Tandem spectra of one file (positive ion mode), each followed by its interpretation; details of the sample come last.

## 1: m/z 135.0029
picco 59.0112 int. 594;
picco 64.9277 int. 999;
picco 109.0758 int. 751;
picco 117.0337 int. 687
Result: Likely inorganic or metal-containing ion. This scan alone may not settle the call. Elutes at 706 s.

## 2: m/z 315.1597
picco 187.0755 int. 999 <C12H11O2+>;
picco 188.0786 int. 60;
picco 199.0757 int. 100 <C13H11O2+>;
picco 213.0917 int. 77 <C14H13O2+>;
picco 227.1432 int. 85 <C16H19O+>;
picco 269.1530 int. 90 <C18H21O2+>;
picco 315.1591 int. 267 <precursor>
Result: [M+H]+ of C19H22O4; best candidate, uncertain: CC(=O)c1ccc2c(c1)C(=O)CC1C(C)(C(=O)O)CCCC21C. Elutes at 285 s.
Chance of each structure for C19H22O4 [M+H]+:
CC(=O)c1ccc2c(c1)C(=O)CC1C(C)(C(=O)O)CCCC21C 59%
not listed 41%

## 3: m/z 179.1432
picco 55.0547 int. 52 <C4H7+>;
picco 56.9653 int. 525;
picco 57.0341 int. 71 <C3H5O+>;
picco 67.0545 int. 84 <C5H7+>;
picco 79.0546 int. 72 <C6H7+>;
picco 81.0704 int. 194 <C6H9+>;
picco 83.0493 int. 46 <C5H7O+>;
picco 83.0857 int. 48 <C6H11+>;
picco 91.0545 int. 95 <C7H7+>;
picco 93.0698 int. 182 <C7H9+>;
picco 95.0857 int. 295 <C7H11+>;
picco 97.9914 int. 51;
picco 105.0702 int. 117 <C8H9+>;
picco 107.0857 int. 77 <C8H11+>;
picco 109.0652 int. 74 <C7H9O+>;
picco 109.1015 int. 72 <C8H13+>;
picco 113.9637 int. 60;
picco 119.0855 int. 276 <C9H11+>;
picco 121.1010 int. 112 <C9H13+>;
picco 123.0803 int. 130 <C8H11O+>;
picco 133.1014 int. 135 <C10H13+>;
picco 135.1170 int. 170 <C10H15+>;
picco 137.0962 int. 147 <C9H13O+>;
picco 157.0177 int. 78;
picco 161.0965 int. 51;
picco 161.1328 int. 505 <C12H17+>;
picco 175.0282 int. 270;
picco 179.1431 int. 999 <precursor>
Result: Composition C12H19O+; not identified further. Elutes at 324 s.

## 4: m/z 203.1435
picco 57.0703 int. 66 <C4H9+>;
picco 79.9782 int. 59;
picco 91.0544 int. 89 <C7H7+>;
picco 129.0699 int. 82 <C10H9+>;
picco 133.1016 int. 88 <C10H13+>;
picco 142.9348 int. 82;
picco 143.0856 int. 101 <C11H11+>;
picco 143.9393 int. 71;
picco 147.0806 int. 277 <C10H11O+>;
picco 147.1165 int. 86 <C11H15+>;
picco 159.1173 int. 210 <C12H15+>;
picco 161.0968 int. 154 <C11H13O+>;
picco 203.1433 int. 999 <precursor>
Result: Likely formula C14H18O ([M+H]+, ion C14H19O+). Elutes at 285 s.
Chance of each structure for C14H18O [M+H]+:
(4-tert-butylphenyl)-cyclopropylmethanone, CC(C)(C)c1ccc(C(=O)C2CC2)cc1 34%
not listed 66%

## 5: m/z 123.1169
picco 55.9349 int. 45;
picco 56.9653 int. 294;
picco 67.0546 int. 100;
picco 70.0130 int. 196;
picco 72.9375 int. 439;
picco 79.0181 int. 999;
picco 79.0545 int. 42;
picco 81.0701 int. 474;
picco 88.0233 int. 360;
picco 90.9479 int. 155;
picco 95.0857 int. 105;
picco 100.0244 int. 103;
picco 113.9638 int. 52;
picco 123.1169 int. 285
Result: Composition C9H15+; not identified further. Some main peaks are unassigned, so the spectrum may be mixed. Elutes at 286 s.

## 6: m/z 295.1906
picco 57.0341 int. 41 <C3H5O+>;
picco 57.0705 int. 384 <C4H9+>;
picco 73.0288 int. 57 <C3H5O2+>;
picco 83.0860 int. 163 <C6H11+>;
picco 85.0286 int. 999 <C4H5O2+>;
picco 101.0234 int. 500 <C4H5O3+>;
picco 119.0856 int. 51 <C9H11+>;
picco 123.0419 int. 57;
picco 133.1016 int. 125 <C10H13+>;
picco 137.0596 int. 94 <C8H9O2+>;
picco 137.0965 int. 48 <C9H13O+>;
picco 139.1121 int. 228 <C9H15O+>;
picco 147.1174 int. 57 <C11H15+>;
picco 161.0962 int. 91 <C11H13O+>;
picco 165.0546 int. 104 <C9H9O3+>;
picco 175.1120 int. 310 <C12H15O+>;
picco 179.1065 int. 95 <C11H15O2+>;
picco 193.1224 int. 342 <C12H17O2+>;
picco 203.1064 int. 110;
picco 221.1175 int. 952 <C13H17O3+>;
picco 221.1394 int. 56;
picco 222.1214 int. 68;
picco 237.1104 int. 78;
picco 239.1276 int. 201 <C13H19O4+>;
picco 249.1849 int. 41 <C16H25O2+>;
picco 295.1909 int. 225 <precursor>
Result: Likely formula C17H26O4 ([M+H]+, ion C17H27O4+). Elutes at 329 s.

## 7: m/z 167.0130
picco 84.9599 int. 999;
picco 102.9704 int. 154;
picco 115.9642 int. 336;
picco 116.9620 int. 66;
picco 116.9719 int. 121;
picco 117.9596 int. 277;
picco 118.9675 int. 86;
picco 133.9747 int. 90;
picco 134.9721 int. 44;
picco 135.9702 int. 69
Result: Likely inorganic or metal-containing ion. Elutes at 720 s.

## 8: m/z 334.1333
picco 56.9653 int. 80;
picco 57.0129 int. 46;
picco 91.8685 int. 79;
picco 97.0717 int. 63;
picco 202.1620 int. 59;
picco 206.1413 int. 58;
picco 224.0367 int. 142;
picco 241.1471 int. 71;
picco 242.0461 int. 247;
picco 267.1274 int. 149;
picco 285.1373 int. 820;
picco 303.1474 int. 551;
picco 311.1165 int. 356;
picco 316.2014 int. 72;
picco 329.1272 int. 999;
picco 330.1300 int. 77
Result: Likely metal adduct ion. Elutes at 287 s.

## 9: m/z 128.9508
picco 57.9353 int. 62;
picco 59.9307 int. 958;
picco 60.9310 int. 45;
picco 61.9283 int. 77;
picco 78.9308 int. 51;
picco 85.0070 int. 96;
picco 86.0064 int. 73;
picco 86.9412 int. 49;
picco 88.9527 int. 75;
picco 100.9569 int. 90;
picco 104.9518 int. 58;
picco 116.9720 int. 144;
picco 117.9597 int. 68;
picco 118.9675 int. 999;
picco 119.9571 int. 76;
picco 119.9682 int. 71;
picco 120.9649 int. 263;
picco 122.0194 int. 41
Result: Likely inorganic or metal-containing ion. Elutes at 718 s.

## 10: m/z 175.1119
picco 70.9989 int. 60;
picco 105.0700 int. 121 <C8H9+>;
picco 119.0856 int. 205 <C9H11+>;
picco 127.9435 int. 65;
picco 132.0438 int. 79;
picco 133.1015 int. 167 <C10H13+>;
picco 146.0720 int. 76 <C10H10O+•>;
picco 147.0802 int. 90 <C10H11O+>;
picco 151.9369 int. 81;
picco 160.0884 int. 114 <C11H12O+•>;
picco 172.8842 int. 74;
picco 175.1115 int. 999 <precursor>
Result: Likely formula C12H14O ([M+H]+, ion C12H15O+). Elutes at 307 s.
Chance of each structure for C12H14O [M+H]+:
6-methyltricyclo[5.4.0.01,6]undeca-8,10-dien-5-one, CC12C(=O)CCCC13C=CC=CC32 14%
9-methyl-3-oxatricyclo[5.4.1.04,12]dodeca-4,6,8-triene, CC1=CC2=CC=C3OCC(CC1)C23 6%
6-ethyl-3,4-dihydro-1H-naphthalen-2-one, CCc1ccc2c(c1)CCC(=O)C2 6%
not listed 74%

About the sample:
Organism or sample type: Pseudomonas psychrophila
Mass spectrometer: Q Exactive
Preparation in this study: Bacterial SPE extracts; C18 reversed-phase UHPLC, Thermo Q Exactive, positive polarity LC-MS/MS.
Study design: Extracts of Pseudomonas psychrophila isolates from cheese were profiled by untargeted LC-MS/MS. Some cultures were grown with added iron (3 mM Fe), alongside blanks and standard mixes.
Run details: method: C18 RP, positive, Q Exactive
Title: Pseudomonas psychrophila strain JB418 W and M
